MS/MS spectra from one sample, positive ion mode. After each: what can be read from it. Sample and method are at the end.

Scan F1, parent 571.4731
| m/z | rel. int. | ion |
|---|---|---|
| 571.472 | 100 | precursor |
| 83.086 | 41 | C6H11+ |
| 97.102 | 34 | C7H13+ |
| 69.071 | 25 | C5H9+ |
| 121.101 | 23 | C9H13+ |
| 334.332 | 23 |  |
| 93.070 | 21 | C7H9+ |
| 81.070 | 21 | C6H9+ |
| 95.086 | 21 | C7H11+ |
| 67.055 | 17 | C5H7+ |
Assignment: Tentative composition C37H63O4+. Elutes at 6.4 min.

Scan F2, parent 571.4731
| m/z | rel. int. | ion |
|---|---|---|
| 571.472 | 100 | precursor |
| 97.102 | 42 | C7H13+ |
| 83.086 | 40 | C6H11+ |
| 93.070 | 25 | C7H9+ |
| 121.101 | 25 | C9H13+ |
| 334.357 | 21 |  |
| 67.055 | 21 | C5H7+ |
| 55.055 | 19 | C4H7+ |
| 95.086 | 19 | C7H11+ |
| 111.117 | 18 | C8H15+ |
Assignment: Tentative composition C37H63O4+. Elutes at 6.4 min.

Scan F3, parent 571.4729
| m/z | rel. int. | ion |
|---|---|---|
| 571.472 | 100 | precursor |
| 83.086 | 42 | C6H11+ |
| 97.102 | 38 | C7H13+ |
| 69.071 | 35 | C5H9+ |
| 93.070 | 32 | C7H9+ |
| 95.086 | 25 | C7H11+ |
| 121.101 | 23 | C9H13+ |
| 81.070 | 20 | C6H9+ |
| 334.327 | 17 |  |
| 67.055 | 16 | C5H7+ |
Assignment: Tentative composition C37H63O4+. Elutes at 6.4 min.

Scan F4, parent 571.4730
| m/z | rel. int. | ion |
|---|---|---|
| 571.471 | 100 | precursor |
| 97.102 | 37 | C7H13+ |
| 83.086 | 36 | C6H11+ |
| 69.070 | 28 | C5H9+ |
| 121.101 | 27 | C9H13+ |
| 95.086 | 24 | C7H11+ |
| 334.358 | 21 |  |
| 67.055 | 17 | C5H7+ |
| 135.117 | 16 | C10H15+ |
| 93.070 | 16 | C7H9+ |
Assignment: Tentative composition C37H63O4+. Elutes at 6.4 min.

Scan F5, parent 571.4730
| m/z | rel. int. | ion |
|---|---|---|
| 571.471 | 100 | precursor |
| 97.102 | 41 | C7H13+ |
| 83.086 | 41 | C6H11+ |
| 69.071 | 35 | C5H9+ |
| 95.086 | 25 | C7H11+ |
| 334.353 | 24 |  |
| 81.070 | 20 | C6H9+ |
| 121.101 | 20 | C9H13+ |
| 107.086 | 19 | C8H11+ |
| 111.117 | 18 | C8H15+ |
Assignment: Tentative composition C37H63O4+. Elutes at 6.5 min.

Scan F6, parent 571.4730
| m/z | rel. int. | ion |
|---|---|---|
| 571.472 | 100 | precursor |
| 83.086 | 41 | C6H11+ |
| 69.071 | 39 | C5H9+ |
| 97.102 | 36 | C7H13+ |
| 93.070 | 30 | C7H9+ |
| 121.102 | 26 | C9H13+ |
| 95.086 | 22 | C7H11+ |
| 107.086 | 18 | C8H11+ |
| 81.070 | 17 | C6H9+ |
| 57.071 | 17 | C4H9+ |
Assignment: Tentative composition C37H63O4+. Elutes at 6.5 min.

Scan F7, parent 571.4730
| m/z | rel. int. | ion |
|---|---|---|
| 571.472 | 100 | precursor |
| 83.086 | 37 | C6H11+ |
| 69.071 | 30 | C5H9+ |
| 97.102 | 29 | C7H13+ |
| 121.101 | 27 | C9H13+ |
| 95.086 | 26 | C7H11+ |
| 334.336 | 26 |  |
| 93.070 | 23 | C7H9+ |
| 107.086 | 21 | C8H11+ |
| 81.070 | 21 | C6H9+ |
Assignment: Tentative composition C37H63O4+. Elutes at 6.5 min.

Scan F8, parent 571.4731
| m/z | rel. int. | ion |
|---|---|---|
| 571.472 | 100 | precursor |
| 83.086 | 35 | C6H11+ |
| 97.102 | 32 | C7H13+ |
| 69.071 | 27 | C5H9+ |
| 95.086 | 20 | C7H11+ |
| 121.102 | 20 | C9H13+ |
| 81.070 | 20 | C6H9+ |
| 334.337 | 20 |  |
| 93.070 | 19 | C7H9+ |
| 67.055 | 18 | C5H7+ |
Assignment: Tentative composition C37H63O4+. Elutes at 6.5 min.

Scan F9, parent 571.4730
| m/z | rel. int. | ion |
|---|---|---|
| 571.472 | 100 | precursor |
| 97.102 | 36 | C7H13+ |
| 83.086 | 31 | C6H11+ |
| 121.101 | 29 | C9H13+ |
| 69.071 | 26 | C5H9+ |
| 95.086 | 21 | C7H11+ |
| 334.335 | 21 |  |
| 81.070 | 20 | C6H9+ |
| 93.070 | 20 | C7H9+ |
| 107.086 | 18 | C8H11+ |
Assignment: Tentative composition C37H63O4+. Elutes at 6.5 min.

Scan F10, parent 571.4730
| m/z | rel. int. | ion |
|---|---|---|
| 571.472 | 100 | precursor |
| 97.102 | 37 | C7H13+ |
| 83.086 | 34 | C6H11+ |
| 69.071 | 32 | C5H9+ |
| 334.339 | 23 |  |
| 81.070 | 22 | C6H9+ |
| 95.086 | 21 | C7H11+ |
| 121.101 | 20 | C9H13+ |
| 93.070 | 20 | C7H9+ |
| 67.055 | 18 | C5H7+ |
Assignment: Tentative composition C37H63O4+. Elutes at 6.5 min.

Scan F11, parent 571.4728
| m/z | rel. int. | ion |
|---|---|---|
| 571.471 | 100 | precursor |
| 83.086 | 38 | C6H11+ |
| 69.071 | 32 | C5H9+ |
| 97.102 | 31 | C7H13+ |
| 95.086 | 28 | C7H11+ |
| 121.101 | 21 | C9H13+ |
| 81.070 | 21 | C6H9+ |
| 93.070 | 18 | C7H9+ |
| 135.117 | 17 | C10H15+ |
| 111.117 | 17 | C8H15+ |
Assignment: Tentative composition C37H63O4+. Elutes at 6.5 min.

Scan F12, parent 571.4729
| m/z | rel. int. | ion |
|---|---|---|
| 571.471 | 100 | precursor |
| 97.102 | 32 | C7H13+ |
| 83.086 | 31 | C6H11+ |
| 81.071 | 27 | C6H9+ |
| 69.071 | 24 | C5H9+ |
| 93.070 | 24 | C7H9+ |
| 121.101 | 18 | C9H13+ |
| 95.086 | 18 | C7H11+ |
| 55.055 | 17 | C4H7+ |
| 67.055 | 15 | C5H7+ |
Assignment: Tentative composition C37H63O4+. Elutes at 6.5 min.

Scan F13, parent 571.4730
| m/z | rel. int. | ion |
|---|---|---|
| 571.473 | 100 | precursor |
| 83.086 | 36 | C6H11+ |
| 121.101 | 31 | C9H13+ |
| 97.102 | 31 | C7H13+ |
| 69.071 | 29 | C5H9+ |
| 81.070 | 27 | C6H9+ |
| 93.070 | 19 | C7H9+ |
| 334.346 | 19 |  |
| 107.086 | 18 | C8H11+ |
| 79.055 | 17 | C6H7+ |
Assignment: Tentative composition C37H63O4+. Elutes at 6.6 min.

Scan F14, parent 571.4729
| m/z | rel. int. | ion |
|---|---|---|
| 571.472 | 100 | precursor |
| 83.086 | 39 | C6H11+ |
| 97.101 | 37 | C7H13+ |
| 69.071 | 31 | C5H9+ |
| 81.071 | 27 | C6H9+ |
| 95.086 | 27 | C7H11+ |
| 67.055 | 21 | C5H7+ |
| 93.070 | 20 | C7H9+ |
| 121.102 | 19 | C9H13+ |
| 107.086 | 19 | C8H11+ |
Assignment: Tentative composition C37H63O4+. Elutes at 6.6 min.

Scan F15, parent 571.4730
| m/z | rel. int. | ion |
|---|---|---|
| 571.471 | 100 | precursor |
| 97.101 | 40 | C7H13+ |
| 69.071 | 34 | C5H9+ |
| 83.086 | 34 | C6H11+ |
| 95.086 | 23 | C7H11+ |
| 81.070 | 20 | C6H9+ |
| 93.070 | 20 | C7H9+ |
| 57.071 | 19 | C4H9+ |
| 79.055 | 18 | C6H7+ |
| 334.317 | 17 |  |
Assignment: Tentative composition C37H63O4+. Elutes at 6.6 min.

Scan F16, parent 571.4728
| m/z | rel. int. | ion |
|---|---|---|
| 571.472 | 100 | precursor |
| 83.086 | 43 | C6H11+ |
| 97.101 | 28 | C7H13+ |
| 69.071 | 25 | C5H9+ |
| 81.070 | 24 | C6H9+ |
| 121.102 | 21 | C9H13+ |
| 93.070 | 20 | C7H9+ |
| 67.055 | 18 | C5H7+ |
| 95.086 | 18 | C7H11+ |
| 79.055 | 17 | C6H7+ |
Assignment: Tentative composition C37H63O4+. Elutes at 6.6 min.

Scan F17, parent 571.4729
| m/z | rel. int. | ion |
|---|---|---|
| 571.472 | 100 | precursor |
| 97.102 | 35 | C7H13+ |
| 83.086 | 29 | C6H11+ |
| 69.071 | 28 | C5H9+ |
| 93.070 | 23 | C7H9+ |
| 95.086 | 21 | C7H11+ |
| 121.101 | 19 | C9H13+ |
| 111.117 | 16 | C8H15+ |
| 55.055 | 16 | C4H7+ |
| 81.070 | 15 | C6H9+ |
Assignment: Tentative composition C37H63O4+. Elutes at 6.6 min.

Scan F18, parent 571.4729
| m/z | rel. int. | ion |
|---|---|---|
| 571.472 | 100 | precursor |
| 83.086 | 36 | C6H11+ |
| 97.102 | 29 | C7H13+ |
| 81.071 | 27 | C6H9+ |
| 69.071 | 27 | C5H9+ |
| 121.102 | 25 | C9H13+ |
| 93.070 | 21 | C7H9+ |
| 95.086 | 20 | C7H11+ |
| 111.117 | 19 | C8H15+ |
| 67.055 | 17 | C5H7+ |
Assignment: Tentative composition C37H63O4+. Elutes at 6.6 min.

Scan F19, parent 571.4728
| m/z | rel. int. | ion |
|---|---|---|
| 571.471 | 100 | precursor |
| 97.102 | 41 | C7H13+ |
| 83.086 | 37 | C6H11+ |
| 69.071 | 31 | C5H9+ |
| 95.086 | 24 | C7H11+ |
| 81.070 | 23 | C6H9+ |
| 93.070 | 20 | C7H9+ |
| 135.117 | 18 | C10H15+ |
| 121.101 | 17 | C9H13+ |
| 67.055 | 16 | C5H7+ |
Assignment: Tentative composition C37H63O4+. Elutes at 6.6 min.

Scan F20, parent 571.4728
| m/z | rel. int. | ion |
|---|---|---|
| 571.471 | 100 | precursor |
| 83.086 | 41 | C6H11+ |
| 97.102 | 38 | C7H13+ |
| 81.070 | 29 | C6H9+ |
| 69.071 | 29 | C5H9+ |
| 93.070 | 27 | C7H9+ |
| 121.101 | 25 | C9H13+ |
| 95.086 | 18 | C7H11+ |
| 79.055 | 16 | C6H7+ |
| 107.086 | 15 | C8H11+ |
Assignment: Tentative composition C37H63O4+. Elutes at 6.6 min.

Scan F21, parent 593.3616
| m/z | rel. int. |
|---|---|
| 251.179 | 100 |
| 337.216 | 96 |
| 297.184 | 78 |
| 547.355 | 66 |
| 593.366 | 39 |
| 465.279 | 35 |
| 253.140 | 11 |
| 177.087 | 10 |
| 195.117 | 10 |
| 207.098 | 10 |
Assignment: Possibly a dimer of the ion at 297.184. Tentative formulas, best first: C32H53N2O6S+ 0.34; C35H49N2O6+ 0.22. Mass differences fit CH2O2 to 547.355. Elutes at 6.7 min.

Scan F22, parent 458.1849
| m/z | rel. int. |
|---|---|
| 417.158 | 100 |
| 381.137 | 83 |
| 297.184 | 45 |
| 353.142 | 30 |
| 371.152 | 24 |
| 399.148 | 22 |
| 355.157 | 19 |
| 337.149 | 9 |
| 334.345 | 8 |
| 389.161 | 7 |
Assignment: Tentative formulas, best first: C21H32NO8S+ 0.35; C24H29ClN3O4+ 0.12. Elutes at 6.7 min.

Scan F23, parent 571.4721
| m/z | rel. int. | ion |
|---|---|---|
| 571.472 | 100 | precursor |
| 83.086 | 42 | C6H11+ |
| 97.102 | 40 | C7H13+ |
| 69.071 | 32 | C5H9+ |
| 95.086 | 28 | C7H11+ |
| 93.070 | 27 | C7H9+ |
| 121.101 | 25 | C9H13+ |
| 67.055 | 23 | C5H7+ |
| 81.071 | 23 | C6H9+ |
| 334.318 | 17 |  |
Assignment: Tentative composition C37H63O4+. Elutes at 6.7 min.

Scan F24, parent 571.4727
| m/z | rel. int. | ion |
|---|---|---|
| 571.471 | 100 | precursor |
| 83.086 | 39 | C6H11+ |
| 97.102 | 34 | C7H13+ |
| 69.071 | 26 | C5H9+ |
| 81.070 | 25 | C6H9+ |
| 95.086 | 24 | C7H11+ |
| 121.101 | 22 | C9H13+ |
| 93.070 | 20 | C7H9+ |
| 107.086 | 18 | C8H11+ |
| 67.055 | 17 | C5H7+ |
Assignment: Tentative composition C37H63O4+. Elutes at 6.7 min.

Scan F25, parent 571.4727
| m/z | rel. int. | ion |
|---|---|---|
| 571.472 | 100 | precursor |
| 83.086 | 38 | C6H11+ |
| 97.101 | 34 | C7H13+ |
| 69.071 | 27 | C5H9+ |
| 93.070 | 23 | C7H9+ |
| 121.101 | 23 | C9H13+ |
| 81.071 | 20 | C6H9+ |
| 95.086 | 20 | C7H11+ |
| 107.086 | 18 | C8H11+ |
| 135.117 | 17 | C10H15+ |
Assignment: Tentative composition C37H63O4+. Elutes at 6.7 min.

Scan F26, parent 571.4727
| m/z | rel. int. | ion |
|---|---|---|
| 571.471 | 100 | precursor |
| 83.086 | 41 | C6H11+ |
| 97.102 | 39 | C7H13+ |
| 69.071 | 39 | C5H9+ |
| 95.086 | 29 | C7H11+ |
| 121.102 | 28 | C9H13+ |
| 81.070 | 23 | C6H9+ |
| 67.055 | 23 | C5H7+ |
| 93.070 | 22 | C7H9+ |
| 55.055 | 21 | C4H7+ |
Assignment: Tentative composition C37H63O4+. Elutes at 6.7 min.

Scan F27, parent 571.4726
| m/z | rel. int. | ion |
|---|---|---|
| 571.472 | 100 | precursor |
| 97.102 | 37 | C7H13+ |
| 83.086 | 35 | C6H11+ |
| 69.071 | 30 | C5H9+ |
| 121.101 | 25 | C9H13+ |
| 95.086 | 24 | C7H11+ |
| 93.070 | 21 | C7H9+ |
| 81.070 | 19 | C6H9+ |
| 57.071 | 19 | C4H9+ |
| 107.086 | 17 | C8H11+ |
Assignment: Tentative composition C37H63O4+. Elutes at 6.7 min.

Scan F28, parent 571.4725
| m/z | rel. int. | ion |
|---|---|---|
| 571.471 | 100 | precursor |
| 83.086 | 39 | C6H11+ |
| 69.070 | 37 | C5H9+ |
| 97.101 | 36 | C7H13+ |
| 121.101 | 26 | C9H13+ |
| 81.070 | 23 | C6H9+ |
| 93.070 | 22 | C7H9+ |
| 95.086 | 21 | C7H11+ |
| 135.117 | 20 | C10H15+ |
| 107.086 | 19 | C8H11+ |
Assignment: Tentative composition C37H63O4+. Elutes at 6.7 min.

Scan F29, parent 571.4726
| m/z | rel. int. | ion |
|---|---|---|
| 571.472 | 100 | precursor |
| 83.086 | 37 | C6H11+ |
| 97.102 | 32 | C7H13+ |
| 69.071 | 29 | C5H9+ |
| 93.070 | 20 | C7H9+ |
| 81.070 | 20 | C6H9+ |
| 121.102 | 20 | C9H13+ |
| 107.086 | 18 | C8H11+ |
| 95.086 | 18 | C7H11+ |
| 67.055 | 16 | C5H7+ |
Assignment: Tentative composition C37H63O4+. Elutes at 6.7 min.

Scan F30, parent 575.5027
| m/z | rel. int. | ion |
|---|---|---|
| 575.501 | 100 | precursor |
| 81.070 | 34 | C6H9+ |
| 95.086 | 32 | C7H11+ |
| 334.316 | 21 |  |
| 71.086 | 21 | C5H11+ |
| 67.055 | 19 | C5H7+ |
| 57.071 | 19 | C4H9+ |
| 83.086 | 18 | C6H11+ |
| 109.102 | 17 | C8H13+ |
| 69.071 | 14 | C5H9+ |
Assignment: Ion C37H67O4+, likely [M+H-H2O]+ of C37H68O5; structure open. Class: Glycerolipids. Elutes at 6.7 min.

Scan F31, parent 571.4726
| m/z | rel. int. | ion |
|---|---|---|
| 571.471 | 100 | precursor |
| 83.086 | 39 | C6H11+ |
| 97.102 | 34 | C7H13+ |
| 69.071 | 26 | C5H9+ |
| 81.071 | 25 | C6H9+ |
| 93.070 | 23 | C7H9+ |
| 121.101 | 22 | C9H13+ |
| 95.086 | 20 | C7H11+ |
| 135.117 | 19 | C10H15+ |
| 55.055 | 16 | C4H7+ |
Assignment: Tentative composition C37H63O4+. Elutes at 6.8 min.

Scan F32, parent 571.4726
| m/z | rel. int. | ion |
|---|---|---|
| 571.472 | 100 | precursor |
| 97.102 | 37 | C7H13+ |
| 83.086 | 30 | C6H11+ |
| 69.071 | 29 | C5H9+ |
| 95.086 | 22 | C7H11+ |
| 81.070 | 20 | C6H9+ |
| 121.101 | 18 | C9H13+ |
| 93.070 | 16 | C7H9+ |
| 67.055 | 16 | C5H7+ |
| 107.086 | 15 | C8H11+ |
Assignment: Tentative composition C37H63O4+. Elutes at 6.8 min.

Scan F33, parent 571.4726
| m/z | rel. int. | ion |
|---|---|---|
| 571.472 | 100 | precursor |
| 97.102 | 31 | C7H13+ |
| 83.086 | 29 | C6H11+ |
| 69.071 | 26 | C5H9+ |
| 95.086 | 22 | C7H11+ |
| 121.101 | 21 | C9H13+ |
| 93.070 | 19 | C7H9+ |
| 81.070 | 18 | C6H9+ |
| 67.055 | 17 | C5H7+ |
| 135.117 | 15 | C10H15+ |
Assignment: Tentative composition C37H63O4+. Elutes at 6.8 min.

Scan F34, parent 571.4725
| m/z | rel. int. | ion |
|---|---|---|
| 571.472 | 100 | precursor |
| 83.086 | 38 | C6H11+ |
| 97.102 | 35 | C7H13+ |
| 69.071 | 26 | C5H9+ |
| 95.086 | 25 | C7H11+ |
| 121.101 | 25 | C9H13+ |
| 81.070 | 24 | C6H9+ |
| 111.117 | 19 | C8H15+ |
| 93.070 | 18 | C7H9+ |
| 67.055 | 16 | C5H7+ |
Assignment: Tentative composition C37H63O4+. Elutes at 6.8 min.

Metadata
Species: Pinus strobus
Acquired on: Orbitrap Fusion
Sample: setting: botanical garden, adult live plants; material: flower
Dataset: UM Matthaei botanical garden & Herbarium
Tags: Plant peptides
